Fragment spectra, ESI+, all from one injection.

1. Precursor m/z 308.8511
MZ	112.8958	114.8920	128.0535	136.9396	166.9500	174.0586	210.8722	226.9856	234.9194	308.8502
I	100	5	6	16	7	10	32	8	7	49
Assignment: Likely inorganic or metal-containing ion. Observed at 26 s.

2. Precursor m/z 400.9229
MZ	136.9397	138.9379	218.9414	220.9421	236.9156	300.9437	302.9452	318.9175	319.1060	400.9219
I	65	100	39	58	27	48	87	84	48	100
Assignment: Likely inorganic or metal-containing ion. Observed at 26 s.

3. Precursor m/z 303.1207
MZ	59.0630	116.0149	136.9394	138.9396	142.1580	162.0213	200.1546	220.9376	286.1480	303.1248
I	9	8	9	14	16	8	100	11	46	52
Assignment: The ion is C15H20NaO5+. This ion alone may not settle the call. Observed at 30 s.

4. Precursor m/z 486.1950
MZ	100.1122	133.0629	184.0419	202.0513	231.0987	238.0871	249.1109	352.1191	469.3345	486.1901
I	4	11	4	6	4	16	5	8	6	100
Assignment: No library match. Formula: undetermined. Small ions: 100.1122 C6H14N+. Observed at 32 s.

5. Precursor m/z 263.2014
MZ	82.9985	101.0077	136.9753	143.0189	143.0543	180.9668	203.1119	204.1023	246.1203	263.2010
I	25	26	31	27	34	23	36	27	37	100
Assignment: Ion formula probably C17H27O2+. Observed at 33 s.

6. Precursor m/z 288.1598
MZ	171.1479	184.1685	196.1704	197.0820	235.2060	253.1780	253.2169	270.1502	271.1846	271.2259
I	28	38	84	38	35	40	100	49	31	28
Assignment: The ion is C17H22NO3+. Observed at 33 s.

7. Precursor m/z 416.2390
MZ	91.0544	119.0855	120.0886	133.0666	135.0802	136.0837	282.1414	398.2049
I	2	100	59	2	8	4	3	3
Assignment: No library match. Tentative formulas, best first: C19H34N3O7+, score 0.15. Small ions: 119.0855 C9H11+. Observed at 34 s.

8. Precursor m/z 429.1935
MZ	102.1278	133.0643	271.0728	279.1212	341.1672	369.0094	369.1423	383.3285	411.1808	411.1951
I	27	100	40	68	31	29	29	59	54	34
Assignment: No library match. Formula: undetermined. Small ions: 102.1278 C6H16N+. Observed at 35 s.

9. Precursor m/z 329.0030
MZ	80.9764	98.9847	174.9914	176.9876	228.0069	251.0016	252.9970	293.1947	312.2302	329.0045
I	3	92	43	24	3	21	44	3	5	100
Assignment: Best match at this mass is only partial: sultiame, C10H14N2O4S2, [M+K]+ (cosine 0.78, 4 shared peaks). Formula: undetermined. Observed at 38 s.

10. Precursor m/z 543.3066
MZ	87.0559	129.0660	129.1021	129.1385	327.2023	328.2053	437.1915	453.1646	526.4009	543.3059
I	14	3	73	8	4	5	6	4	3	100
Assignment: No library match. Formula: undetermined. Small ions: 129.1385 C7H17N2+, 87.0559 C3H7N2O+. Observed at 41 s.

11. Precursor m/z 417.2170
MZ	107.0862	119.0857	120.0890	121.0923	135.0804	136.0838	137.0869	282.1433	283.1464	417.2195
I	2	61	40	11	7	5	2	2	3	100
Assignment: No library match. Tentative formulas, best first: C18H33N4O5S+, score 0.10. Small ions: 119.0857 C9H11+. Observed at 44 s.

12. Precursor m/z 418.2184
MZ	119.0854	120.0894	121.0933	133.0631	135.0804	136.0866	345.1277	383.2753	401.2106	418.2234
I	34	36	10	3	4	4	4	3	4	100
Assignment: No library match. Tentative formulas, best first: C18H32N3O8+, score 0.09. Small ions: 136.0866 C7H10N3+, 135.0804 C9H11O+, 119.0854 C9H11+. Observed at 49 s.

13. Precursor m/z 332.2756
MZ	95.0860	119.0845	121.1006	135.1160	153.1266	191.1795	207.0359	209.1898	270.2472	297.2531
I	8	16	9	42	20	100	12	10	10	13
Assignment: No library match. Formula: undetermined. Small ions: 121.1006 C9H13+, 95.0860 C7H11+. Observed at 50 s.

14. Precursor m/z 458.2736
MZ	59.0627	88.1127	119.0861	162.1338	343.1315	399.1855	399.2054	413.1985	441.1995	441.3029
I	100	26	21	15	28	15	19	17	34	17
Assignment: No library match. Formula: undetermined. Small ions: 119.0861 C9H11+, 88.1127 C5H14N+. Observed at 57 s.

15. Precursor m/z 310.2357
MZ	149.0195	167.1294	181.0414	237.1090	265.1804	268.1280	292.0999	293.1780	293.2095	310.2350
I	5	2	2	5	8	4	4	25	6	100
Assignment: Ion formula probably C16H33NNaO3+. This ion alone may not settle the call. Observed at 58 s.

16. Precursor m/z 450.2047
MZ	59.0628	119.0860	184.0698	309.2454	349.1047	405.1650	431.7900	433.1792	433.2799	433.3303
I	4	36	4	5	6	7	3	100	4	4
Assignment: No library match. Tentative formulas, best first: C24H33ClNO5+, score 0.11. Losses from the precursor: NH3 to 433.1792. Small ions: 119.0860 C9H11+. Observed at 61 s.

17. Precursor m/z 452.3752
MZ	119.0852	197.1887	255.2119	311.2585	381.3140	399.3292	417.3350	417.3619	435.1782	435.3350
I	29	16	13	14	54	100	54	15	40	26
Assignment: Ion formula probably C27H50NO4+. Observed at 61 s.

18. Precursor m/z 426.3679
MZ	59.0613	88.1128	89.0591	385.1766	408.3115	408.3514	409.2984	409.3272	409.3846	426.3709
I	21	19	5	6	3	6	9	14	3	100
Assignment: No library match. Formula: undetermined. Small ions: 89.0591 C4H9O2+, 88.1128 C5H14N+. Commonly read as 89.0591 (polyethylene glycol unit), though other structures fit. Observed at 64 s.

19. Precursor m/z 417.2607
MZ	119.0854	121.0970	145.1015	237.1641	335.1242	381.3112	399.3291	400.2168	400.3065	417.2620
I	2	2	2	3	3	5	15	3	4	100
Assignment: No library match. Formula: undetermined. Small ions: 145.1015 C11H13+, 121.0970 C4H13N2O2+, 119.0854 C9H11+. Observed at 69 s.

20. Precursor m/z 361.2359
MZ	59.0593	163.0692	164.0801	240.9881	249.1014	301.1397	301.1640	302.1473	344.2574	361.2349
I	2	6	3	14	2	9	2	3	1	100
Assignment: Ion formula probably C20H34NaO4+. This ion alone may not settle the call. Observed at 77 s.

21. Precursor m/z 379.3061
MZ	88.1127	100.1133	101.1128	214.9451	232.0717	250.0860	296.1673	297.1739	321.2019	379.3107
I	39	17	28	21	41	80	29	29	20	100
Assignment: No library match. Formula: undetermined. Small ions: 88.1127 C5H14N+. Observed at 77 s.

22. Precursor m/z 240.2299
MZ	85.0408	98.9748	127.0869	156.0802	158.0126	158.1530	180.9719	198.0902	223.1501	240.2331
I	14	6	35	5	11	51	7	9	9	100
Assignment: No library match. Formula: undetermined. Observed at 78 s.

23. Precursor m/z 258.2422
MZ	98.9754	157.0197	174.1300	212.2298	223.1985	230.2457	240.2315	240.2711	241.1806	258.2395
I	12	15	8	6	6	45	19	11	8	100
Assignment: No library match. Formula: undetermined. Losses from the precursor: H2O to 240.2315. Observed at 79 s.

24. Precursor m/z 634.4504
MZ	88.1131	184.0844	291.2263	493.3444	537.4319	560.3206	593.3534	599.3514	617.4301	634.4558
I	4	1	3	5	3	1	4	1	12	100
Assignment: Ion formula probably C33H64NO10+. This scan alone may not settle the call. Observed at 91 s.

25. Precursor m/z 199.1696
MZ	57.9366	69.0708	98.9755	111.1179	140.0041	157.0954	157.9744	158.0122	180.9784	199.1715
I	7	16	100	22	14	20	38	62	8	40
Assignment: Ion formula probably C12H23O2+. This spectrum alone may not be enough to confirm it. Much of the strong signal is not assigned to this ion. Observed at 97 s.

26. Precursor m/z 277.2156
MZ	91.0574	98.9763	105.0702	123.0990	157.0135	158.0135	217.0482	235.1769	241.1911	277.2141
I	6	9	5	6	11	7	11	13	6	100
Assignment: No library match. Formula: undetermined. Small ions: 105.0702 C8H9+. Observed at 104 s.

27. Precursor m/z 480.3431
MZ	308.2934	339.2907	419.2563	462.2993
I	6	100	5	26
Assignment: Ion formula probably C24H51NO6P+. Observed at 108 s.

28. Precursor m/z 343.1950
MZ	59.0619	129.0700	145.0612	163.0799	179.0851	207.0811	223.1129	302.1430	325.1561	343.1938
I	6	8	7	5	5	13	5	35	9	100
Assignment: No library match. Formula: undetermined. Small ions: 145.0612 C5H9N2O3+, 129.0700 C10H9+. Observed at 112 s.

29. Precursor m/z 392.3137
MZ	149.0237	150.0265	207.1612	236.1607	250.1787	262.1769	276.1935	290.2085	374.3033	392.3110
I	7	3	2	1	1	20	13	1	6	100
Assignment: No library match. Tentative formulas, best first: C22H43NNaO3+, score 0.10. Losses from the precursor: H2O to 374.3033. Observed at 115 s.

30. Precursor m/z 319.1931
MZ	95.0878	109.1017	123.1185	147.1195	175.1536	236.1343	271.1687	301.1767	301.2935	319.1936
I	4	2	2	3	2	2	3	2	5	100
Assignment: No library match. Formula: undetermined. Small ions: 109.1017 C8H13+. Observed at 120 s.

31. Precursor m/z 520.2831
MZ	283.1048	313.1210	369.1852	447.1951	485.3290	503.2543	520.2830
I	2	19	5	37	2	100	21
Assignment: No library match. Tentative formulas, best first: C28H43NO6P+, score 0.35. Losses from the precursor: NH3 to 503.2543. Observed at 121 s.

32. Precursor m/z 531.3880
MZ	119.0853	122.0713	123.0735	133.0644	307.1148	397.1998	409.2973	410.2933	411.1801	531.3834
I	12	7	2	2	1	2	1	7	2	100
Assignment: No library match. Formula: undetermined. Small ions: 122.0713 C6H8N3+, 119.0853 C9H11+. Observed at 121 s.

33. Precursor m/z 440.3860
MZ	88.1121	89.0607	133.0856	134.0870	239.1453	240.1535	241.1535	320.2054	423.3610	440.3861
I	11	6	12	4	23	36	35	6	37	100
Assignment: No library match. Formula: undetermined. Small ions: 88.1121 C5H14N+. Observed at 125 s.

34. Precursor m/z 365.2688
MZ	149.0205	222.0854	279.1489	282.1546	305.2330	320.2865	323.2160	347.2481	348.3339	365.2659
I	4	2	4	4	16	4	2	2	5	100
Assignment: Ion formula probably C20H38NaO4+. This ion alone may not settle the call. Observed at 146 s.

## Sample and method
Species: Homo sapiens
Genotype: GCKR knockdown (shRNA)
Strain: HuH-7_Lok
Material: HuH-7_Lok liver cell line cells
Dose: 200 µM oleate for 24 h
Treatment: BSA-oleate
Medium: delipidated serum DMEM
Study: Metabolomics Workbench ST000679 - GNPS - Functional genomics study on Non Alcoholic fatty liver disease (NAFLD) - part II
